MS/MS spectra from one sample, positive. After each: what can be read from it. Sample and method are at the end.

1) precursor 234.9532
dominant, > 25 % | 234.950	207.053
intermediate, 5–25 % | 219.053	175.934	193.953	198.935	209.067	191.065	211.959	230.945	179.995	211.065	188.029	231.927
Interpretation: Likely inorganic or metal-containing ion. This scan alone may not settle the call. RT = 120 s

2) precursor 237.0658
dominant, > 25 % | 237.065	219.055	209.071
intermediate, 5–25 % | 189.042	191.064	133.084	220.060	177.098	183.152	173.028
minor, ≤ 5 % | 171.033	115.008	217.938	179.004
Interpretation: Likely metal adduct ion. RT = 117 s

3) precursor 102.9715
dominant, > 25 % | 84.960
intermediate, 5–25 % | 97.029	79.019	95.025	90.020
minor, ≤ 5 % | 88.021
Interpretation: Likely inorganic or metal-containing ion. This scan alone may not settle the call. RT = 118 s

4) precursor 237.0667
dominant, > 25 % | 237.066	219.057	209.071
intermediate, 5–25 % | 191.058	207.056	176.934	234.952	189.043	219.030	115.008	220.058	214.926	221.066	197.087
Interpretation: Ion formula probably C14H9N2O2+. This scan alone may not settle the call. RT = 119 s.
Annotated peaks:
m/z 207.056 C13H7N2O+ loss of CH2O
m/z 209.071 C13H9N2O+ loss of CO
m/z 237.066 C14H9N2O2+ (precursor)

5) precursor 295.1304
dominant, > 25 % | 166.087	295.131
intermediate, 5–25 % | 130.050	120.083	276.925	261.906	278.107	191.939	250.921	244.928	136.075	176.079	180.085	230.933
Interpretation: Tentatively Glutamylphenylalanine, NC(CCC(=O)NC(Cc1ccccc1)C(=O)O)C(=O)O (C14H18N2O5, [M+H]+). RT = 116 s.
Ranked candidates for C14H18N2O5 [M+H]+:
Glutamylphenylalanine, NC(CCC(=O)NC(Cc1ccccc1)C(=O)O)C(=O)O (0.58)
COC(=O)NCCC(=O)NC(Cc1ccccc1)C(=O)O (0.05)
CC(=O)NC(CO)C(=O)NC(Cc1ccccc1)C(=O)O (0.04)
something else (0.33)
Annotated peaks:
m/z 130.050 C5H8NO3+
m/z 136.075 C8H10NO+
m/z 166.087 C9H12NO2+
m/z 180.085 C6H14NO5+
m/z 295.131 C14H19N2O5+ (precursor)

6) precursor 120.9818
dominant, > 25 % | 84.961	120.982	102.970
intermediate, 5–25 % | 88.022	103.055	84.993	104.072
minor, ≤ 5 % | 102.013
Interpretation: Likely inorganic or metal-containing ion. This scan alone may not settle the call. RT = 120 s

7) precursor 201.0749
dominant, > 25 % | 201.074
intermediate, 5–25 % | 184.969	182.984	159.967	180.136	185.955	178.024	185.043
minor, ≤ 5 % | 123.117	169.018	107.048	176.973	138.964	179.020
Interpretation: Likely inorganic or metal-containing ion. This scan alone may not settle the call. RT = 119 s

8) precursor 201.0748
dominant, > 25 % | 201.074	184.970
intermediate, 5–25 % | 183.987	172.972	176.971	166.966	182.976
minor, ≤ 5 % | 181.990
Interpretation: Likely inorganic or metal-containing ion. This scan alone may not settle the call. RT = 120 s

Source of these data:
Species: Homo sapiens
MS platform: maXis
Clinical group: healthy
Extract: ethanol-water 1:1
Method: C18 reverse phase, ESI positive, maXis
Material: facial skin swab
Dataset: Shiseido skin samples
